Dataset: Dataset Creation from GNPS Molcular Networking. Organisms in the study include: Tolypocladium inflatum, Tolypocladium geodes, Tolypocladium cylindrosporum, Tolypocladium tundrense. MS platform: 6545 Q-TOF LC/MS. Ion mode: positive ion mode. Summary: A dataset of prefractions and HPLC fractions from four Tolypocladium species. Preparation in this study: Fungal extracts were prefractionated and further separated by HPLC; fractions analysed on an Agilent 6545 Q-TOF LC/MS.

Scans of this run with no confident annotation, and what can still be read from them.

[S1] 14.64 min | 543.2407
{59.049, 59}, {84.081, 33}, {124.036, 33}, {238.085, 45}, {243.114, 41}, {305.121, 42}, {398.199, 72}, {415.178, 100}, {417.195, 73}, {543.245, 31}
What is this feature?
Low-mass fragments fit 84.081 C5H10N+, 59.049 C3H7O+.

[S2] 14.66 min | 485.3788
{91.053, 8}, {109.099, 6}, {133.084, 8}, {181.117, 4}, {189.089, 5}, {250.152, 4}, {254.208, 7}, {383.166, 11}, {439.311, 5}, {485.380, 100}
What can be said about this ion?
The ion is C26H54NaO6+. Another ion of the same compound would help confirm this.

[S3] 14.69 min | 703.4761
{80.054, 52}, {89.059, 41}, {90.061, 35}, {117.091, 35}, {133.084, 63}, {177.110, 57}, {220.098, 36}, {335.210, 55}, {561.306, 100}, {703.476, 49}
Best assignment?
Low-mass fragments fit 89.059 C4H9O2+.

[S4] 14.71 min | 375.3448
{57.071, 46} <C4H9+>, {71.085, 100} <C5H11+>, {85.102, 16}, {89.060, 79}, {90.977, 15}, {107.046, 16}, {151.094, 47}, {217.157, 20}, {251.184, 24}, {332.186, 19}
Which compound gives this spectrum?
C22H47O4+; most likely C22H46O4 as [M+H]+. No structure assigned.
Structure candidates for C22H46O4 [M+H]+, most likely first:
  2-[2-(2-hexadecoxyethoxy)ethoxy]ethanol, CCCCCCCCCCCCCCCCOCCOCCOCCO 46%
  2-[2-[2-(2-hexyldecoxy)ethoxy]ethoxy]ethanol, CCCCCCCCC(CCCCCC)COCCOCCOCCO 3%
  not listed 51%

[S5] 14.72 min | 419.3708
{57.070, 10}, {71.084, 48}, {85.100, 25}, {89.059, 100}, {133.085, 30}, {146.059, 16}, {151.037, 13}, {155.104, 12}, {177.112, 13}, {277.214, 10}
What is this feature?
Low-mass fragments fit 89.059 C4H9O2+, 85.100 C6H13+, 57.070 C4H9+.

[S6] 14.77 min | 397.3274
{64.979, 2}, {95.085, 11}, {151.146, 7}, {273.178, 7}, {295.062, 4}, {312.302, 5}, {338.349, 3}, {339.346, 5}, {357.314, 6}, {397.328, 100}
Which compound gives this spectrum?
The ion is C22H46NaO4+. Another ion of the same compound would help confirm this.

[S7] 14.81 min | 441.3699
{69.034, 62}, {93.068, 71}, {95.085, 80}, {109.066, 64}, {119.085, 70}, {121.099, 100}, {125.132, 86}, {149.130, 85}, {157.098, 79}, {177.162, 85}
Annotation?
Low-mass fragments fit 125.132 C9H17+, 119.085 C9H11+, 95.085 C7H11+, 69.034 C4H5O+.

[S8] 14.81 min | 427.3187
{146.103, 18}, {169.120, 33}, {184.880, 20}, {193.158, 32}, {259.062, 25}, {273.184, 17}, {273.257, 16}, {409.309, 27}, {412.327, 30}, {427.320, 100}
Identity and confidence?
Neutral losses: H2O to 409.309.

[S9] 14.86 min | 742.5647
{71.085, 9} <C5H11+>, {79.053, 8}, {89.059, 47} <C4H9O2+>, {102.061, 8}, {111.077, 6}, {117.087, 8}, {133.084, 23}, {194.150, 6}, {311.294, 100} <C20H39O2+>, {312.295, 23}
Annotation?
[M+NH4]+ of C38H76O12; a weak lead is CCCCCCCCCCCCCCCCCC(=O)OCCOCCOCCOCCOCCOCCOCCOCCOCCOCCO or something close to it. Class: Fatty Acyls. This scan alone may not settle the call.
Structure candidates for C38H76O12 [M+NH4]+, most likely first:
  CCCCCCCCCCCCCCCCCC(=O)OCCOCCOCCOCCOCCOCCOCCOCCOCCOCCO 58%
  not listed 42%

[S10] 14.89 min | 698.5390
{73.027, 5}, {87.042, 5}, {89.059, 34} <C4H9O2+>, {123.118, 5}, {131.079, 8}, {133.085, 10} <C6H13O3+>, {177.111, 5}, {311.293, 100} <C20H39O2+>, {312.296, 32}, {421.380, 5}
Identity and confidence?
[M+NH4]+ of C36H72O11; a weak lead is CCCCCCCCCCCCCCCCCC(=O)OCCOCCOCCOCCOCCOCCOCCOCCOCCO or something close to it. This scan alone may not settle the call.
Structure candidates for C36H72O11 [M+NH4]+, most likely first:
  CCCCCCCCCCCCCCCCCC(=O)OCCOCCOCCOCCOCCOCCOCCOCCOCCO 61%
  not listed 39%

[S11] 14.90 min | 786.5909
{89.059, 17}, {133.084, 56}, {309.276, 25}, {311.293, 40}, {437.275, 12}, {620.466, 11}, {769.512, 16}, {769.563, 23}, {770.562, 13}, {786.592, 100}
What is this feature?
Neutral losses: NH3 to 769.563. Low-mass fragments fit 89.059 C4H9O2+.

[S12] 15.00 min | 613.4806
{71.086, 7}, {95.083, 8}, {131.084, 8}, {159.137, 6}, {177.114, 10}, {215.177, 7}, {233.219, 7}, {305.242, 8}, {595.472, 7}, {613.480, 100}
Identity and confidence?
The ion is C39H65O5+. This scan alone may not settle the call.

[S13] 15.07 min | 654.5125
{89.059, 22}, {133.084, 22}, {311.293, 100} <C20H39O2+>, {312.296, 31}, {327.198, 6}, {344.235, 6}, {621.381, 6}, {637.486, 13} <C34H69O10+>, {638.496, 7}, {654.515, 20} <C34H72NO10+ precursor>
Which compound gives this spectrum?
C34H72NO10+; most likely C34H68O10 as [M+NH4]+. No structure assigned. This scan alone may not settle the call.
Structure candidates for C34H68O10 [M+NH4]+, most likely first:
  CCCCCCCCCCCCCCCCCC(=O)OCCOCCOCCOCCOCCOCCOCCOCCO 36%
  not listed 64%

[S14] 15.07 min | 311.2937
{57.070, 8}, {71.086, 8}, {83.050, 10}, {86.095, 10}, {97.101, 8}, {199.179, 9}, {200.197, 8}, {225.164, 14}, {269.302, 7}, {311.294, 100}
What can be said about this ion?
Low-mass fragments fit 97.101 C7H13+, 83.050 C5H7O+, 71.086 C5H11+, 57.070 C4H9+.

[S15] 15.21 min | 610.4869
{57.068, 10}, {81.069, 7}, {89.058, 13}, {95.084, 7} <C7H11+>, {121.099, 7}, {161.131, 9} <C12H17+>, {177.124, 7}, {283.240, 6} <C21H31+>, {311.293, 100} <C20H39O2+>, {312.297, 29}
Which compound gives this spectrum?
Tentative composition C32H68NO9+.

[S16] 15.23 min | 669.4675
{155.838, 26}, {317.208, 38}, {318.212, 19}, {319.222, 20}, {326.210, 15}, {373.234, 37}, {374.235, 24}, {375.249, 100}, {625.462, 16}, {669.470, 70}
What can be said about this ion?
Unknown.

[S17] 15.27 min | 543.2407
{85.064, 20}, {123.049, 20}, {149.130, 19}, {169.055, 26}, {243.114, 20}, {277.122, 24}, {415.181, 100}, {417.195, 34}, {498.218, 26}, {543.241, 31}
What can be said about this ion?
Neutral losses: CH3NO to 498.218.

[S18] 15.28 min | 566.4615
{57.071, 7} <C4H9+>, {158.022, 4}, {162.132, 5}, {300.310, 4}, {303.157, 6}, {309.329, 6}, {311.292, 100} <C20H39O2+>, {312.297, 12}, {327.335, 8}, {328.339, 7}
What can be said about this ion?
Tentative composition C30H64NO8+. This scan alone may not settle the call.

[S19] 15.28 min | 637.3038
{177.111, 20}, {188.102, 18} <C7H14N3O3+>, {201.107, 21}, {230.152, 19} <C13H21NNaO+>, {473.379, 19}, {504.410, 27}, {581.242, 51}, {582.248, 19}, {583.250, 16} <C19H40N6NaO13+>, {637.301, 100} <C23H46N6NaO13+ precursor>
Identity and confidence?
Tentative composition C23H46N6NaO13+. This scan alone may not settle the call.

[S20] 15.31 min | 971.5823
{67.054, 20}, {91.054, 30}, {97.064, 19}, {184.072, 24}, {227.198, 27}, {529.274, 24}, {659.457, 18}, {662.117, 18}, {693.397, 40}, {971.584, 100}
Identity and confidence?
Low-mass fragments fit 91.054 C7H7+, 67.054 C5H7+.

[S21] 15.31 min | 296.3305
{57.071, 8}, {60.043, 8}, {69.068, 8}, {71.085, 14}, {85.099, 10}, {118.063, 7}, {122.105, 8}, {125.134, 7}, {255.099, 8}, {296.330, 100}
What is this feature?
Tentative composition C20H42N+.

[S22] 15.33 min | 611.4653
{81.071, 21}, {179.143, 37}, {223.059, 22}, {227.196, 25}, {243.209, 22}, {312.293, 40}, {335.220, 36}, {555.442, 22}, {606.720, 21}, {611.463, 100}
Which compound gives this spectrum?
Low-mass fragments fit 81.071 C6H9+.

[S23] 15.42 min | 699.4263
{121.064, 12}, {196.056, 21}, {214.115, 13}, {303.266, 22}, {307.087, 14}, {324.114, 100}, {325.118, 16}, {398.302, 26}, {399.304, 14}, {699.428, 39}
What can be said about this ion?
Unknown.

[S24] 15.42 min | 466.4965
{71.085, 6} <C5H11+>, {109.099, 6}, {111.117, 5} <C8H15+>, {167.177, 5}, {177.051, 10}, {296.331, 100} <C20H42N+>, {297.334, 42}, {298.336, 9}, {408.202, 6}, {449.320, 5}
Annotation?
Tentative composition C31H64NO+.

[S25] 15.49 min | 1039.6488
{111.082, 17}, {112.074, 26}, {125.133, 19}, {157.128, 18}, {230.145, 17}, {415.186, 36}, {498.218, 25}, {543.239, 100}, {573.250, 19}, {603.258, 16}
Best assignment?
Low-mass fragments fit 125.133 C9H17+.

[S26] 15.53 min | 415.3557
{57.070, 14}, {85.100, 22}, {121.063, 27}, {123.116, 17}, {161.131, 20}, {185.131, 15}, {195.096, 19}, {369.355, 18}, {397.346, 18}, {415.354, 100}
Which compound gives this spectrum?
Tentative composition C28H47O2+.

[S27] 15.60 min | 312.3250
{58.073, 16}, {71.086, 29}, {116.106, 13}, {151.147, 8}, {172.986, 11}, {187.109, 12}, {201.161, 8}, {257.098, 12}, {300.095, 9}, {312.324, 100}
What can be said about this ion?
Tentative composition C20H42NO+.

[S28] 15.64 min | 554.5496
{71.086, 72} <C5H11+>, {81.070, 62} <C6H9+>, {88.075, 83}, {107.083, 62}, {270.278, 86} <C17H36NO+>, {283.268, 65}, {284.263, 68}, {298.306, 100}, {311.294, 96} <C20H39O2+>, {554.553, 42} <C35H72NO3+ precursor>
Identity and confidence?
Tentative composition C35H72NO3+.

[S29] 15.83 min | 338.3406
{57.069, 92} <C4H9+>, {67.055, 46} <C5H7+>, {68.057, 36}, {71.086, 52} <C5H11+>, {83.086, 82} <C6H11+>, {93.068, 34}, {97.102, 100} <C7H13+>, {109.099, 38}, {111.115, 30}, {135.116, 51} <C10H15+>
What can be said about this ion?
Probably FA 22:1 amide, C22H43NO, as [M+H]+.

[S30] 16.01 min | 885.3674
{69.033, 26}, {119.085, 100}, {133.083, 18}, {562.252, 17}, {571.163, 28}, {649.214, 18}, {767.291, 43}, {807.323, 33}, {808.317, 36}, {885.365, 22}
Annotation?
Neutral losses: C6H6 to 807.323. Low-mass fragments fit 119.085 C9H11+.
